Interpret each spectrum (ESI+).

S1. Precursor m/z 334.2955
86.060 (4, C4H8NO+), 88.076 (12, C4H10NO+), 104.071 (2, C4H10NO2+), 109.101 (3, C8H13+), 130.086 (3, C6H12NO2+), 204.160 (7, C10H22NO3+ loss of C8H18O), 242.248 (13, C15H32NO+ loss of C3H8O3), 260.222 (10, C14H30NO3+ loss of C4H10O), 286.274 (4, C17H36NO2+ loss of CH4O2), 334.296 (100, C18H40NO4+ precursor)
-> Tentative composition C18H40NO4+. Estimated probability 0.83. Eluted at 515 s.

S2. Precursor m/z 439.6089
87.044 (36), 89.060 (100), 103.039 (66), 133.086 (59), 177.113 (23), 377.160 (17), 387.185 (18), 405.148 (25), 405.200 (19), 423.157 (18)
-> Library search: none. No formula scored well. Low-mass fragments fit 133.086 C6H13O3+, 103.039 C4H7O3+, 89.060 C4H9O2+, 87.044 C4H7O2+. Possible markers: 133.086 (polyethylene glycol unit), 89.060 (polyethylene glycol unit). Eluted at 368 s.

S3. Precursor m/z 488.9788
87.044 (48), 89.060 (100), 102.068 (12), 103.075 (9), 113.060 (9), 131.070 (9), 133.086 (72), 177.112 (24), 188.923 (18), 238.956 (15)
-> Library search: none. No formula scored well. Low-mass fragments fit 133.086 C6H13O3+, 131.070 C6H11O3+, 113.060 C6H9O2+, 103.075 C5H11O2+, 89.060 C4H9O2+, 87.044 C4H7O2+. Possible markers: 133.086 (polyethylene glycol unit), 89.060 (polyethylene glycol unit). Eluted at 376 s.

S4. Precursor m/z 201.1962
81.070 (4), 95.086 (6, C7H11+ loss of C4H14N2O), 99.044 (4), 128.143 (14, C8H18N+ loss of C3H7NO), 130.159 (100, C8H20N+ loss of C3H5NO), 156.138 (7, C9H18NO+ loss of C2H7N), 173.096 (4), 173.133 (3), 183.102 (4), 201.196 (16, C11H25N2O+ precursor)
-> Likely formula C11H24N2O ([M+H]+, ion C11H25N2O+). Estimated probability 0.86. Eluted at 540 s.

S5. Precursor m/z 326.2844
95.086 (2), 107.086 (3, C8H11+), 111.081 (3), 123.117 (4, C9H15+), 131.086 (47, C10H11+ loss of C13H25N), 147.044 (16), 154.123 (2), 171.102 (2), 291.196 (3), 326.284 (100, C23H36N+ precursor)
-> Tentative composition C23H36N+. Estimated probability 0.81. Eluted at 590 s.

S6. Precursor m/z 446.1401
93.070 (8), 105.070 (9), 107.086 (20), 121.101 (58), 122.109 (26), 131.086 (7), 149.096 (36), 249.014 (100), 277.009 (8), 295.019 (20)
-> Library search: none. No formula scored well. Low-mass fragments fit 149.096 C10H13O+, 131.086 C10H11+, 121.101 C9H13+, 107.086 C8H11+, 105.070 C8H9+, 93.070 C7H9+. Eluted at 534 s.

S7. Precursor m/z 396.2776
81.070 (31, C6H9+), 107.086 (60, C8H11+), 109.101 (88, C8H13+), 123.117 (64, C9H15+), 169.123 (100, C10H17O2+), 182.154 (57, C11H20NO+), 200.165 (42, C11H22NO2+ loss of C8H20O3S), 360.257 (53, C19H38NO3S+ loss of 2 H2O), 378.268 (80, C19H40NO4S+ loss of H2O), 378.315 (69)
-> Likely formula C19H41NO5S ([M+H]+, ion C19H42NO5S+). This scan alone may not settle the call. Estimated probability 0.70. Eluted at 600 s.

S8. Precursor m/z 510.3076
95.086 (32, C7H11+), 99.044 (33, C5H7O2+), 107.086 (34, C8H11+), 119.049 (37, C8H7O+), 120.081 (100), 199.112 (34, C14H15O+), 219.150 (50), 227.107 (55, C15H15O2+), 247.146 (55), 295.144 (33)
-> Tentative composition C27H44NO8+. This scan alone may not settle the call. Estimated probability 0.87. Eluted at 595 s.

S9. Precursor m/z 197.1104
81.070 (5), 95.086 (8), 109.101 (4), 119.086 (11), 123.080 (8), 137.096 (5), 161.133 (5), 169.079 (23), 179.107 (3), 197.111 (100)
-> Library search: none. Ranked ion formulas (unconfirmed): C10H17N2S+, score 0.09. Neutral losses: C2H4 to 169.079. Low-mass fragments fit 161.133 C12H17+, 119.086 C9H11+, 109.101 C8H13+, 95.086 C7H11+, 81.070 C6H9+. Eluted at 432 s.

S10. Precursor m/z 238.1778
89.060 (21), 103.075 (49, C5H11O2+ loss of C7H14NNa), 138.050 (13), 142.123 (13, C8H16NO+ loss of C4H9NaO), 147.102 (7), 165.112 (12), 167.993 (7), 220.135 (13), 221.175 (13), 238.179 (100, C12H25NNaO2+ precursor)
-> Likely formula C12H25NO2 ([M+Na]+, ion C12H25NNaO2+). This ion alone may not settle the call. Estimated probability 0.83. Eluted at 411 s.

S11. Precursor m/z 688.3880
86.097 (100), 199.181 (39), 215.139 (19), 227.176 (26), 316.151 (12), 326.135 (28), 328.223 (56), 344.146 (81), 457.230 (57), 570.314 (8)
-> Tentative composition C28H63ClNO15+. This ion alone may not settle the call. Eluted at 361 s.

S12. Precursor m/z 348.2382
81.070 (20, C6H9+), 99.080 (21, C6H11O+), 111.044 (25, C6H7O2+), 129.055 (19, C6H9O3+), 135.080 (100, C9H11O+), 136.084 (17), 151.075 (40, C9H11O2+ loss of C8H23NO4), 154.123 (48, C9H16NO+ loss of C8H18O5), 161.081 (17, C7H13O4+ loss of C10H21NO2), 172.133 (49, C9H18NO2+ loss of C8H16O4)
-> Tentative composition C17H34NO6+. Estimated probability 0.59. Eluted at 587 s.

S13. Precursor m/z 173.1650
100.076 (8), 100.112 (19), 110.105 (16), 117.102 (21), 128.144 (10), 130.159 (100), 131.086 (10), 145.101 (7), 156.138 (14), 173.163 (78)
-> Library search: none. Ranked ion formulas (unconfirmed): C9H21N2O+, score 0.88. Top candidate: [M+H]+ of C9H20N2O. Under C9H21N2O+: main product ions: 156.138 C9H18NO+, 130.159 C8H20N+, 128.144 C8H18N+, 117.102 C5H13N2O+, 100.112 C6H14N+, 100.076 C5H10NO+. Neutral losses: NH3 to 156.138, HNCO to 130.159, CH3NO to 128.144, C4H8 to 117.102. Eluted at 441 s.

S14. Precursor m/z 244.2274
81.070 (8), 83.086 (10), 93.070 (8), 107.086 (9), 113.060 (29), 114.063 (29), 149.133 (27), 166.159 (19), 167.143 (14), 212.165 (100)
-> The ion is C14H30NO2+. This scan alone may not settle the call. Much of the strong signal is not assigned to this ion. Eluted at 506 s.

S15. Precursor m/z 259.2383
81.070 (22, C6H9+ loss of C8H22N2O2), 85.065 (10, C5H9O+ loss of C9H22N2O), 95.086 (42, C7H11+ loss of C7H20N2O2), 109.101 (11, C8H13+ loss of C6H18N2O2), 161.133 (44), 179.143 (34), 197.154 (22), 214.180 (100, C12H24NO2+ loss of C2H7N), 215.164 (23), 241.123 (11)
-> Tentative composition C14H31N2O2+. This ion alone may not settle the call. Estimated probability 0.62. Eluted at 444 s.

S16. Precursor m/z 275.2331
81.070 (4, C6H9+ loss of C8H22N2O3), 135.117 (10, C10H15+ loss of C4H16N2O3), 153.127 (9), 180.139 (5, C11H18NO+ loss of C3H13NO2), 189.127 (4), 198.149 (100, C11H20NO2+ loss of C3H11NO), 207.138 (7), 230.175 (25, C12H24NO3+ loss of C2H7N), 231.159 (9), 257.117 (5)
-> Tentative composition C14H31N2O3+. Estimated probability 0.67. Eluted at 453 s.

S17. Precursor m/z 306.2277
81.070 (11, C6H9+), 88.076 (10), 93.070 (13, C7H9+), 95.086 (16, C7H11+), 107.086 (13, C8H11+ loss of C7H21NO5), 173.133 (7, C13H17+ loss of C2H15NO5), 232.155 (100, C11H22NO4+ loss of C4H10O), 278.233 (12, C14H32NO4+ loss of CO), 288.216 (10), 289.144 (9)
-> The ion is C15H32NO5+. This scan alone may not settle the call. Estimated probability 0.95. Eluted at 439 s.

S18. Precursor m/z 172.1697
95.086 (2, C7H11+ loss of C3H11NO), 109.101 (24, C8H13+ loss of C2H9NO), 112.112 (3, C7H14N+ loss of C3H8O), 114.091 (7, C6H12NO+ loss of C4H10), 119.086 (2), 129.115 (4), 130.123 (6, C7H16NO+ loss of C3H6), 154.123 (4), 155.107 (4), 172.170 (100, C10H22NO+ precursor)
-> Likely formula C10H21NO ([M+H]+, ion C10H22NO+). Estimated probability 0.77. Eluted at 440 s.

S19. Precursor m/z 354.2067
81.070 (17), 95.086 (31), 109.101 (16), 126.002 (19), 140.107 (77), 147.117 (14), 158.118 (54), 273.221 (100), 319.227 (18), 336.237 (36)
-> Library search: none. No formula scored well. Low-mass fragments fit 158.118 C8H16NO2+, 147.117 C11H15+, 140.107 C8H14NO+, 109.101 C8H13+, 95.086 C7H11+, 81.070 C6H9+. Eluted at 592 s.

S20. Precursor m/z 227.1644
93.070 (11, C7H9+ loss of C6H14O3), 95.086 (11, C7H11+ loss of C6H12O3), 100.112 (100), 107.086 (14, C8H11+ loss of C5H12O3), 125.096 (32, C8H13O+ loss of C5H10O2), 149.133 (13, C11H17+ loss of C2H6O3), 163.149 (12, C12H19+ loss of CH2O2 + H2O), 191.143 (19, C13H19O+ loss of 2 H2O), 209.153 (20, C13H21O2+ loss of H2O), 209.167 (18)
-> Likely formula C13H22O3 ([M+H]+, ion C13H23O3+). Estimated probability 0.87. Eluted at 472 s.

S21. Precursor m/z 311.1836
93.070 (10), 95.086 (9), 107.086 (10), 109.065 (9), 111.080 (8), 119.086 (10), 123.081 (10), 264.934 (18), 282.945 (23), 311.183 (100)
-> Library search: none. No formula scored well. Low-mass fragments fit 123.081 C8H11O+, 119.086 C9H11+, 111.080 C7H11O+, 109.065 C7H9O+, 107.086 C8H11+, 95.086 C7H11+, 93.070 C7H9+. Eluted at 461 s.

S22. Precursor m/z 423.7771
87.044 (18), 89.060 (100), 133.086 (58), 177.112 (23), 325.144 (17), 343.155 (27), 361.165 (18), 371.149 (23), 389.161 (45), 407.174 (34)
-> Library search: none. No formula scored well. Low-mass fragments fit 133.086 C6H13O3+, 89.060 C4H9O2+, 87.044 C4H7O2+. Possible markers: 133.086 (polyethylene glycol unit), 89.060 (polyethylene glycol unit). Eluted at 318 s.

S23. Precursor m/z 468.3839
81.070 (4, C6H9+), 89.060 (4), 95.086 (5, C7H11+), 107.086 (6, C8H11+), 109.101 (4), 154.123 (4, C9H16NO+), 219.175 (100, C15H23O+), 404.278 (15), 436.304 (12), 468.385 (18, C31H50NO2+ precursor)
-> Tentative composition C31H50NO2+. Estimated probability 0.77. Eluted at 598 s.

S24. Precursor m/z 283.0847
95.049 (3), 99.044 (100, C5H7O2+ loss of C5H12O5S), 105.001 (7, C3H5O2S+ loss of C7H14O5), 107.086 (2), 161.081 (6, C7H13O4+ loss of C3H6O3S), 237.125 (3), 247.134 (3), 265.119 (8), 265.146 (4), 266.101 (3)
-> Likely formula C10H18O7S ([M+H]+, ion C10H19O7S+). Estimated probability 0.75. Eluted at 109 s.

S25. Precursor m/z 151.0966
89.060 (100, C4H9O2+ loss of C2H6O2), 91.054 (10), 92.058 (17), 93.070 (15), 105.070 (8), 107.086 (26), 109.101 (11), 123.081 (10), 128.019 (10), 133.101 (9)
-> Tentatively Triethylene glycol, OCCOCCOCCO or a related isomer (C6H14O4, [M+H]+). Class: Organooxygen compounds. Estimated probability 0.52. Eluted at 325 s.
Chance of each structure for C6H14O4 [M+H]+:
  Triethylene glycol, OCCOCCOCCO (45%)
  not listed (55%)

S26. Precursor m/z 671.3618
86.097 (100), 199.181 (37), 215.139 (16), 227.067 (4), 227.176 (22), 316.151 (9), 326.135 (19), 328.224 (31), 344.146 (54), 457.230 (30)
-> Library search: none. No formula scored well. Low-mass fragments fit 86.097 C5H12N+. Possible markers: 86.097 (leucine or isoleucine immonium). Eluted at 362 s.

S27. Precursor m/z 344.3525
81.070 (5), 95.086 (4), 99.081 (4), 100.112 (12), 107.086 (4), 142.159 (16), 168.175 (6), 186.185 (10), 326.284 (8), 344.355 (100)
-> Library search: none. Ranked ion formulas (unconfirmed): C21H46NO2+, score 0.65. Top candidate: [M+H]+ of C21H45NO2. Under C21H46NO2+: main product ions: 186.185 C11H24NO+, 168.175 C11H22N+, 142.159 C9H20N+, 107.086 C8H11+, 100.112 C6H14N+, 99.081 C6H11O+, 95.086 C7H11+, 81.070 C6H9+. Eluted at 591 s.

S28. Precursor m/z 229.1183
84.045 (70, C4H6NO+ loss of C6H11NO3), 107.086 (15, C8H11+ loss of C2H6N2O4), 114.091 (41, C6H12NO+ loss of C4H5NO3), 115.095 (47), 116.071 (11, C5H10NO2+ loss of C5H7NO2), 116.097 (27), 118.086 (54, C5H12NO2+ loss of C5H5NO2), 138.091 (9, C8H12NO+ loss of C2H5NO3), 183.113 (100, C9H15N2O2+ loss of CH2O2), 229.118 (14, C10H17N2O4+ precursor)
-> Tentatively Pyroglutamylvaline, CC(C)C(NC(=O)C1CCC(=O)N1)C(=O)O or a related isomer (C10H16N2O4, [M+H]+). Class: Carboxylic acids and derivatives. Estimated probability 0.53. Eluted at 153 s.

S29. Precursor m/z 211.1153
105.034 (41, C7H5O+ loss of C5H14S), 107.086 (100, C8H11+ loss of C4H8OS), 133.101 (12, C10H13+ loss of C2H6OS), 135.081 (14, C9H11O+ loss of C3H8S), 149.060 (69), 149.096 (23, C10H13O+ loss of C2H6S), 151.112 (13, C10H15O+ loss of C2H4S), 175.112 (15, C12H15O+ loss of H4S), 193.122 (15), 211.115 (37, C12H19OS+ precursor)
-> Tentative composition C12H19OS+. Estimated probability 0.51. Eluted at 396 s.

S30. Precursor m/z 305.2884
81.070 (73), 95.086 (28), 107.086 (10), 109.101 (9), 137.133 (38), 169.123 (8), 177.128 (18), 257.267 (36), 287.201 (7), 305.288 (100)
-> Tentative composition C17H38NO3+. What was isolated is the M+1 isotope of that ion. Estimated probability 0.57. Eluted at 557 s.

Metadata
Source given for the study: environmental samples
Instrument: Q Exactive
Preparation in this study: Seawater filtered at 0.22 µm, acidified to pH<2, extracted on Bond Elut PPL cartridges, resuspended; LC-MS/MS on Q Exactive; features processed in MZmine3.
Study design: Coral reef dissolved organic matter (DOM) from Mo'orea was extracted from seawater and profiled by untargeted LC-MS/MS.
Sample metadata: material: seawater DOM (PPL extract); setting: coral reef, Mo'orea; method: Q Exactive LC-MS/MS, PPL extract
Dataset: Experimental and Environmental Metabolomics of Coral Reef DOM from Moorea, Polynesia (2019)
